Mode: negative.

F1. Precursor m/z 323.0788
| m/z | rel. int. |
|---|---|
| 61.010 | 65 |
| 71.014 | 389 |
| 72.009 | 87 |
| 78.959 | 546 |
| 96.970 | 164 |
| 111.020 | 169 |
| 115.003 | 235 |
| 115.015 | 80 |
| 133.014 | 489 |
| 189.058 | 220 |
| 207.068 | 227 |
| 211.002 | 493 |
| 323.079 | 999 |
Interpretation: Small ions: 115.003 C4H3O4-, 111.020 C4H3N2O2-, 72.009 C2H2NO2-, 71.014 C3H3O2-.

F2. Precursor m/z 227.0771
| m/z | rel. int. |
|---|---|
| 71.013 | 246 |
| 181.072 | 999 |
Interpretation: Ion formula C7H15O8-; adduct and structure open.
Fragment ions: 71.013 C3H3O2-; 181.072 C6H13O6-

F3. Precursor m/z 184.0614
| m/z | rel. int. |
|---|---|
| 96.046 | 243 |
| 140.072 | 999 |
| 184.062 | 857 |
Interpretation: Ion C8H10NO4-, likely [M-H]- of C8H11NO4; structure open.
Fragment ions: 96.046 C5H6NO-; 140.072 C7H10NO2-; 184.062 C8H10NO4- precursor
Structure candidates for C8H11NO4 [M-H]-, most likely first: 0.28 Eglumegad, NC1(C(=O)O)CCC2C(C(=O)O)C21; 0.04 1-(2-oxopropanoyl)pyrrolidine-2-carboxylic acid, CC(=O)C(=O)N1CCCC1C(=O)O; 0.68 none of these

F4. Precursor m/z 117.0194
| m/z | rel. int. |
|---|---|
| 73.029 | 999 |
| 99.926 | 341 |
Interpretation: Ion formula C4H5O4-; adduct and structure open. May be an in-source fragment.
Fragment ions: 73.029 C3H5O2-

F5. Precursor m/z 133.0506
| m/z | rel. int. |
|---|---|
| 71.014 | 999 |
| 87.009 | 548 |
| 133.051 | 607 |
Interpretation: Ion formula C5H9O4-; adduct and structure open. May be an in-source fragment.
Fragment ions: 71.014 C3H3O2-; 87.009 C3H3O3-; 133.051 C5H9O4- precursor

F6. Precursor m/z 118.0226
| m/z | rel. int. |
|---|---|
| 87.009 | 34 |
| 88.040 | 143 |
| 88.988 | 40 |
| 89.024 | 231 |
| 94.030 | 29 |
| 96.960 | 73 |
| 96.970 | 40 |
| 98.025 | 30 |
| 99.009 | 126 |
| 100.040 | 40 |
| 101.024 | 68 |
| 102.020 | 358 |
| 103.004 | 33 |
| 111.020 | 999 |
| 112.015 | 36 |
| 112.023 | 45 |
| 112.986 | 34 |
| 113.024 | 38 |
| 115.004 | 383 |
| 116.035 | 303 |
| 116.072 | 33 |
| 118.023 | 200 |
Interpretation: Tentative composition C4H5O4-. What was isolated is the M+1 isotope of that ion.

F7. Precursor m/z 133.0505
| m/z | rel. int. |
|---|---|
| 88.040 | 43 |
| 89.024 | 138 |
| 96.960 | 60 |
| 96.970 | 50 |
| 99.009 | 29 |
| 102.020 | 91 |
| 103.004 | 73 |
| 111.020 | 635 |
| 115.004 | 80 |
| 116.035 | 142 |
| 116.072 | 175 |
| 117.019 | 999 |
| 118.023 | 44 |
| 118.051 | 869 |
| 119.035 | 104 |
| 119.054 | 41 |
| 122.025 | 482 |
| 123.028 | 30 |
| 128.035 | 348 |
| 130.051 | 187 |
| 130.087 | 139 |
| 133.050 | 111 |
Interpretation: Tentative composition C5H9O4-. Some main peaks are unassigned, so the spectrum may be mixed.

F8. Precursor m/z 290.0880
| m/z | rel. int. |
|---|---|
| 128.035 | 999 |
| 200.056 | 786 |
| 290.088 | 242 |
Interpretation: Ion C11H16NO8-, likely [M-H]- of C11H17NO8; structure open. Likely class: Carboxylic acids and derivatives.
Fragment ions: 128.035 C5H6NO3-; 200.056 C8H10NO5-; 290.088 C11H16NO8- precursor
Structure candidates for C11H17NO8 [M-H]-, most likely first: 0.30 N-Fructosyl pyroglutamate, O=C(O)C1CCC(=O)N1CC1(O)OC(CO)C(O)C1O; 0.17 O=C(O)C1CCC(=O)N1CC1(O)OCC(O)C(O)C1O; 0.05 O=C(CN1C(=O)CCC1C(=O)O)C(O)C(O)C(O)CO; 0.48 none of these

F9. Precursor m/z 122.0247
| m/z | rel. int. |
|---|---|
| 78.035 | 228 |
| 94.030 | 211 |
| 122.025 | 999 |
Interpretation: Ion C6H4NO2-, likely [M-H]- of C6H5NO2; structure open.
Fragment ions: 78.035 C5H4N-; 94.030 C5H4NO-; 122.025 C6H4NO2- precursor
Structure candidates for C6H5NO2 [M-H]-, most likely first: 0.30 Isonicotinic acid, O=C(O)c1ccncc1; 0.16 nicotinic acid, O=C(O)c1cccnc1; 0.13 Picolinic acid, O=C(O)c1ccccn1; 0.04 1,4-dihydrofuro[3,4-b]pyrrol-6-one, O=C1OCc2cc[nH]c21; 0.04 2-hydroxy-4-iminocyclohexa-2,5-dien-1-one, N=C1C=CC(=O)C(O)=C1; 0.33 none of these

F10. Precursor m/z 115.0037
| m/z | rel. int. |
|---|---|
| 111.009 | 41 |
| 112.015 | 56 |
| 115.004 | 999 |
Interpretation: Ion formula C4H3O4-; adduct and structure open.

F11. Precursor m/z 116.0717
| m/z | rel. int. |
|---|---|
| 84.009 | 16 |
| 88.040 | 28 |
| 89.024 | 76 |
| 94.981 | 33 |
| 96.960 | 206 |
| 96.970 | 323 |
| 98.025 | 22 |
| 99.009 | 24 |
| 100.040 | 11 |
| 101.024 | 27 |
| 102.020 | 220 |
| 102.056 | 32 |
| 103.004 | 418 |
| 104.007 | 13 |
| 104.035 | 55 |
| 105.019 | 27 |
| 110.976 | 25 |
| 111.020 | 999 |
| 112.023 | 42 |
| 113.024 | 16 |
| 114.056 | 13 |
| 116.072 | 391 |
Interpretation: Tentative composition C5H10NO2-. May be an in-source fragment. Some main peaks are unassigned, so the spectrum may be mixed.

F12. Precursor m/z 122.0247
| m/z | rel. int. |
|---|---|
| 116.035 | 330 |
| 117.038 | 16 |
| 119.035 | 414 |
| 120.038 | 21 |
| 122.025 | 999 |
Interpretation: Ion C6H4NO2-, likely [M-H]- of C6H5NO2; structure open.

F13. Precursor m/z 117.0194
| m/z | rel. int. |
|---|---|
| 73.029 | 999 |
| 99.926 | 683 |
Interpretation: Ion formula C4H5O4-; adduct and structure open. May be an in-source fragment.
Fragment ions: 73.029 C3H5O2-

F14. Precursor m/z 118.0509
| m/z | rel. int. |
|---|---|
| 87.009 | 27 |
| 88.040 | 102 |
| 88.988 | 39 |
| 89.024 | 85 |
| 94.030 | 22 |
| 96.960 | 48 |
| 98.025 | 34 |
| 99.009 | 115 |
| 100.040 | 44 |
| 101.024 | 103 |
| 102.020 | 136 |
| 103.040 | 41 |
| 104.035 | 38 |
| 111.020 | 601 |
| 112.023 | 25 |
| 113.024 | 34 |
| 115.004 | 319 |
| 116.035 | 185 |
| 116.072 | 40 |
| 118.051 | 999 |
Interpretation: Ion C4H8NO3-, likely [M-H]- of C4H9NO3; structure open.

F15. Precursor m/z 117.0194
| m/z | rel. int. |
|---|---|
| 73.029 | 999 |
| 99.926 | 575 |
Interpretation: Ion formula C4H5O4-; adduct and structure open. May be an in-source fragment.
Fragment ions: 73.029 C3H5O2-

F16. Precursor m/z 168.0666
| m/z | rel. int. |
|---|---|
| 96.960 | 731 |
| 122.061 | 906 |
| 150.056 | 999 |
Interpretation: Ion formula C8H10NO3-; adduct and structure open. Likely class: Pyridines and derivatives.
Fragment ions: 122.061 C7H8NO-; 150.056 C8H8NO2-

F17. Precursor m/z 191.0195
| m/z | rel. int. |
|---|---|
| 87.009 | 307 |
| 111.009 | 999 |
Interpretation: Tentative composition C6H7O7-. This scan alone may not settle the call.
Fragment ions: 87.009 C3H3O3-; 111.009 C5H3O3-
Structure candidates for C6H8O7 [M-H]-, most likely first: 0.15 2,5-didehydro-gluconic acid, O=C(O)C(=O)C(O)C(O)C(=O)CO; 0.06 O=C(O)C(=O)C(=O)C(O)C(O)CO; 0.79 none of these

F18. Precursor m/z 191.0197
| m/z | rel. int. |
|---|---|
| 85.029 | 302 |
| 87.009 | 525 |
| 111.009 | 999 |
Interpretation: [M-H]- of C6H8O7; a weak lead is Citric acid, O=C(O)CC(O)(CC(=O)O)C(=O)O or something close to it.
Fragment ions: 85.029 C4H5O2-; 87.009 C3H3O3-; 111.009 C5H3O3-
Structure candidates for C6H8O7 [M-H]-, most likely first: 0.41 Citric acid, O=C(O)CC(O)(CC(=O)O)C(=O)O; 0.11 Glucaro-1,4-lactone, O=C1OC(C(O)C(=O)O)C(O)C1O; 0.48 none of these

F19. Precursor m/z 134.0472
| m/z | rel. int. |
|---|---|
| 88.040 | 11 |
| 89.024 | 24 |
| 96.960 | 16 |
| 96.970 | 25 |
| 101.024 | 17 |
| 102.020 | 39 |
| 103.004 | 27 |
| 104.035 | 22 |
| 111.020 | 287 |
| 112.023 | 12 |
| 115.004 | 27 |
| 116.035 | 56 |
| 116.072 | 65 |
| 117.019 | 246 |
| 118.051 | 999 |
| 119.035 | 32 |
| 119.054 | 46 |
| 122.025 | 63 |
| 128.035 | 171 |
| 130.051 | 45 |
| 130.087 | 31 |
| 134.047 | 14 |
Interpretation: Ion formula C5H4N5-; adduct and structure open. May be an in-source fragment. Some main peaks are unassigned, so the spectrum may be mixed.

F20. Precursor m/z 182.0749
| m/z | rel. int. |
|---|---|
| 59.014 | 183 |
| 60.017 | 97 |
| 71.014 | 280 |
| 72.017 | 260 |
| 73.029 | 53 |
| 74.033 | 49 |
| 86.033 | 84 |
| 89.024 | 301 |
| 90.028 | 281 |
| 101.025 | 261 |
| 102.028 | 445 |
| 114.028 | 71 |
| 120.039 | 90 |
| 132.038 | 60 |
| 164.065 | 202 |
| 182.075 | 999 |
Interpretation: Ion formula C6H13O6-; adduct and structure open. What was isolated is the M+1 isotope of that ion.

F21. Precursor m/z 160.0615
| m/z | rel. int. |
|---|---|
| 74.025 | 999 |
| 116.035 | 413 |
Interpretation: [M-H]- of C6H11NO4; a weak lead is N-acetyl-threonine, CC(=O)NC(C(=O)O)C(C)O or something close to it. Likely class: Carboxylic acids and derivatives.
Fragment ions: 74.025 C2H4NO2-; 116.035 C4H6NO3-
Structure candidates for C6H11NO4 [M-H]-, most likely first: 0.44 N-acetyl-threonine, CC(=O)NC(C(=O)O)C(C)O; 0.12 3-hydroxybutyroyl glycine, CC(O)CC(=O)NCC(=O)O; 0.44 none of these

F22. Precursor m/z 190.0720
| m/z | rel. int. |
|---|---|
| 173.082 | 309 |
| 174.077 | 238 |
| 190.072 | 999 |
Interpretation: Tentative composition C7H12NO5-.
